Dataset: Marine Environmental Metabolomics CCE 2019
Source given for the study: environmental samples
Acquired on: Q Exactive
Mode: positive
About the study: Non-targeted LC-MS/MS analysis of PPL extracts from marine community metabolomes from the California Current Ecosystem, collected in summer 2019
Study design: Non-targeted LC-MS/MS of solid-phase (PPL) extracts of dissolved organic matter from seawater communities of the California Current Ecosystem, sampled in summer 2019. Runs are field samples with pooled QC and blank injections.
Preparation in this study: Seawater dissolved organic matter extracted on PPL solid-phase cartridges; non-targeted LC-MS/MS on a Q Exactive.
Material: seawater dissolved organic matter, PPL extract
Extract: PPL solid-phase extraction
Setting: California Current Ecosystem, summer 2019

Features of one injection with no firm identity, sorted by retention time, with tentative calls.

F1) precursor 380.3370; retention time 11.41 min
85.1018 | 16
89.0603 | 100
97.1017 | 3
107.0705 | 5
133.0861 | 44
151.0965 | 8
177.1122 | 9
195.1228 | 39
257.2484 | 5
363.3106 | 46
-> [M+NH4]+ of C20H42O5; probably 3,6,9,12-Tetraoxatetracosan-1-ol, CCCCCCCCCCCCOCCOCCOCCOCCO or a near isomer. Likely class: Organooxygen compounds. Estimated probability 0.83.
Peak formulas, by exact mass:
- 85.1018 C6H13+
- 107.0705 C4H11O3+
- 151.0965 C6H15O4+
- 195.1228 C8H19O5+ loss of C12H27N
Candidates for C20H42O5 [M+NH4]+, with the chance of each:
- 3,6,9,12-Tetraoxatetracosan-1-ol, CCCCCCCCCCCCOCCOCCOCCOCCO, p=0.83
- 2-[2-[2-[2-(3-methylundecoxy)ethoxy]ethoxy]ethoxy]ethanol, CCCCCCCCC(C)CCOCCOCCOCCOCCO, p=0.06
- other, p=0.11

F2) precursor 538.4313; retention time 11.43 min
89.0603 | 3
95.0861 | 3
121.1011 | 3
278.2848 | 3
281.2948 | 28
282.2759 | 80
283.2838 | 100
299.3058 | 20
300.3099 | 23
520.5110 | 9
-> Tentative composition C28H60NO8+. Some main peaks are unassigned, so the spectrum may be mixed.

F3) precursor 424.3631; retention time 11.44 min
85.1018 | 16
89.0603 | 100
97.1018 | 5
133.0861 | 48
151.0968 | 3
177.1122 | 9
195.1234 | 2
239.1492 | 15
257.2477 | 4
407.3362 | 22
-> [M+NH4]+ of C22H46O6; probably Laureth-5, CCCCCCCCCCCCOCCOCCOCCOCCOCCO or a near isomer. Likely class: Organooxygen compounds. Estimated probability 0.82.
Peak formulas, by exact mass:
- 85.1018 C6H13+
- 97.1018 C7H13+
- 239.1492 C10H23O6+ loss of C12H27N
Candidates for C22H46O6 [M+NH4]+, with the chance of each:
- Laureth-5, CCCCCCCCCCCCOCCOCCOCCOCCOCCO, p=0.82
- other, p=0.18

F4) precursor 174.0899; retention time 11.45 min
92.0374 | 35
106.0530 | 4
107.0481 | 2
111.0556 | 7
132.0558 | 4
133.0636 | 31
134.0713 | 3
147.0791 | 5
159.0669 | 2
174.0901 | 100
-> Precursor loses HCN to 147.0791. Small ions: 159.0669 C8H7N4+, 134.0713 C7H8N3+, 132.0558 C7H6N3+. No formula scored well. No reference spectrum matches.

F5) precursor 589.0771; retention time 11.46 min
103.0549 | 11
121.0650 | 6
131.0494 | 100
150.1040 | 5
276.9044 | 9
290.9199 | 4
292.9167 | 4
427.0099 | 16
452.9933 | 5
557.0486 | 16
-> Small ions: 121.0650 C8H9O+, 103.0549 C8H7+. No formula scored well. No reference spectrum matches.

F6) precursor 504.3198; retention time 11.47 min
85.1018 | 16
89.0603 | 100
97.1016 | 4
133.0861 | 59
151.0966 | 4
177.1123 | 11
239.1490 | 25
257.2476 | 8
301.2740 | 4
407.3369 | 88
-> [M+NH4]+ of C22H46O9S; probably C12-alkyl-5-ethoxy-sulfate, CCCCCCCCCCCCOCCOCCOCCOCCOCCOS(=O)(=O)O or a near isomer. Likely class: Organic sulfuric acids and derivatives. Estimated probability 0.74.
Peak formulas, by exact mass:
- 85.1018 C6H13+
- 89.0603 C4H9O2+
- 97.1016 C7H13+
- 133.0861 C6H13O3+
- 151.0966 C6H15O4+
- 177.1123 C8H17O4+
- 239.1490 C10H23O6+
- 257.2476 C16H33O2+
- 407.3369 C22H47O6+ loss of H3NO3S
Candidates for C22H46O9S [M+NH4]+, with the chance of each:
- C12-alkyl-5-ethoxy-sulfate, CCCCCCCCCCCCOCCOCCOCCOCCOCCOS(=O)(=O)O, p=0.74
- other, p=0.26

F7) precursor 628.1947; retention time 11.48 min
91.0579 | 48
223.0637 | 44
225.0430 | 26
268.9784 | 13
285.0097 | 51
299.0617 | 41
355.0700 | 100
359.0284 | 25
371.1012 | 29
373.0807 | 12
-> Reads as siloxane background ion. Estimated probability 0.95.

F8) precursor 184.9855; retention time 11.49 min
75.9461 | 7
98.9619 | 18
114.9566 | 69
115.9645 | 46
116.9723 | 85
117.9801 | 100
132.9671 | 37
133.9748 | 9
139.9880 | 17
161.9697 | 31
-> Reads as inorganic or metal-containing ion. Estimated probability 0.80.

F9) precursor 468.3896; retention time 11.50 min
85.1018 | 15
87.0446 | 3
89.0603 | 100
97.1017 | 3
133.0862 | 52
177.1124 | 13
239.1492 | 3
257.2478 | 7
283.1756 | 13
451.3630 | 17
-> Likely formula C24H50O7 ([M+NH4]+, ion C24H54NO7+). Likely class: Organooxygen compounds. Estimated probability 0.82.
Peak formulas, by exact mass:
- 85.1018 C6H13+
- 257.2478 C16H33O2+
- 283.1756 C12H27O7+ loss of C12H27N
Candidates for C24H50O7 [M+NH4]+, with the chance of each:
- Hexaethylene glycol monododecyl ether, CCCCCCCCCCCCOCCOCCOCCOCCOCCOCCO, p=0.38
- CCCCCCCCCCC(C)OCCOCCOCCOCCOCCOCCO (in silico), p=0.05
- other, p=0.57

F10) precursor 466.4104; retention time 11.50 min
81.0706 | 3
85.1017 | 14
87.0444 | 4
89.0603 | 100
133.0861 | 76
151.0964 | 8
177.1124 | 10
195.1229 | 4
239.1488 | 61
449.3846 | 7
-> Tentatively CCCCCCCCCCCCCCCOCCOCCOCCOCCOCCO or a related isomer (C25H52O6, [M+NH4]+). Likely class: Organooxygen compounds. Estimated probability 0.52.
Peak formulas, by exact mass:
- 85.1017 C6H13+
- 151.0964 C6H15O4+
- 195.1229 C8H19O5+
- 239.1488 C10H23O6+
- 449.3846 C25H53O6+ loss of NH3
Candidates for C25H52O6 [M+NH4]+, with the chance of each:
- CCCCCCCCCCCCCCCOCCOCCOCCOCCOCCO, p=0.52
- other, p=0.48

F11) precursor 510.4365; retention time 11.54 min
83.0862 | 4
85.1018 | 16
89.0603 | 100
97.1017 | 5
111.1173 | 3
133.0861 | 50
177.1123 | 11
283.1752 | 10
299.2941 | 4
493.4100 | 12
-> Tentatively CCCCCCCCCCCCCCCOCCOCCOCCOCCOCCOCCO or a related isomer (C27H56O7, [M+NH4]+). Likely class: Organooxygen compounds. Estimated probability 0.51.
Peak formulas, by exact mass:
- 85.1018 C6H13+
- 97.1017 C7H13+
- 283.1752 C12H27O7+
Candidates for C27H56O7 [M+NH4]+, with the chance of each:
- CCCCCCCCCCCCCCCOCCOCCOCCOCCOCCOCCO, p=0.51
- other, p=0.49

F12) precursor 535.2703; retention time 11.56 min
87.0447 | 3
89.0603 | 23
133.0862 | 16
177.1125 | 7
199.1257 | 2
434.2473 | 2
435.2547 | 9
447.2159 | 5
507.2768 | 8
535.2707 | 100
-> Tentative composition C33H35N4O3+. Another ion of the same compound would help confirm this. Estimated probability 0.67.
Peak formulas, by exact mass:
- 87.0447 C4H7O2+
- 434.2473 C29H30N4+•
- 435.2547 C29H31N4+ loss of C4H4O3
- 507.2768 C32H35N4O2+ loss of CO
- 535.2707 C33H35N4O3+ (precursor)

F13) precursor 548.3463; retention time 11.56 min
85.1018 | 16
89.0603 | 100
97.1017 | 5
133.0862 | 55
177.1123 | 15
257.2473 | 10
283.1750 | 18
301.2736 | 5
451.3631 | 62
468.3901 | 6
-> Tentatively CCCCCCCCCCCCOCCOCCOCCOCCOCCOCCOS(=O)(=O)O or a related isomer (C24H50O10S, [M+NH4]+). Likely class: Organic sulfuric acids and derivatives. Estimated probability 0.70.
Peak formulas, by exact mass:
- 85.1018 C6H13+
- 89.0603 C4H9O2+
- 97.1017 C7H13+
- 133.0862 C6H13O3+
- 177.1123 C8H17O4+
- 451.3631 C24H51O7+ loss of H3NO3S
Candidates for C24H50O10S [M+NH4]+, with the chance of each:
- CCCCCCCCCCCCOCCOCCOCCOCCOCCOCCOS(=O)(=O)O, p=0.70
- other, p=0.30

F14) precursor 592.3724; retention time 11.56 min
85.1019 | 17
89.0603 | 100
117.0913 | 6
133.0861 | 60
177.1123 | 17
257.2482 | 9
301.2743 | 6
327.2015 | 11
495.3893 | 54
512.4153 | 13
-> Tentatively CCCCCCCCCCCCOCCOCCOCCOCCOCCOCCOCCOS(=O)(=O)O or a related isomer (C26H54O11S, [M+NH4]+). Likely class: Organic sulfuric acids and derivatives. Estimated probability 0.57.
Peak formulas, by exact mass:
- 85.1019 C6H13+
- 89.0603 C4H9O2+
- 117.0913 C6H13O2+
- 133.0861 C6H13O3+
- 177.1123 C8H17O4+
- 257.2482 C16H33O2+
- 301.2743 C18H37O3+
- 327.2015 C14H31O8+
- 495.3893 C26H55O8+ loss of H3NO3S
Candidates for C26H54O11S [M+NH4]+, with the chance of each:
- CCCCCCCCCCCCOCCOCCOCCOCCOCCOCCOCCOS(=O)(=O)O, p=0.57
- other, p=0.43

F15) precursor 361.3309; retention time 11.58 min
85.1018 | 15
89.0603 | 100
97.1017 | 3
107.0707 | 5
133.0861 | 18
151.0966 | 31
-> [M+H]+ of C21H44O4; probably 2-[2-(2-pentadecoxyethoxy)ethoxy]ethanol, CCCCCCCCCCCCCCCOCCOCCOCCO or a near isomer. Likely class: Organooxygen compounds. Estimated probability 0.74.
Peak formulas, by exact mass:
- 85.1018 C6H13+
- 107.0707 C4H11O3+
- 151.0966 C6H15O4+
Candidates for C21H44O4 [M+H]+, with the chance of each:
- 2-[2-(2-pentadecoxyethoxy)ethoxy]ethanol, CCCCCCCCCCCCCCCOCCOCCOCCO, p=0.74
- other, p=0.26
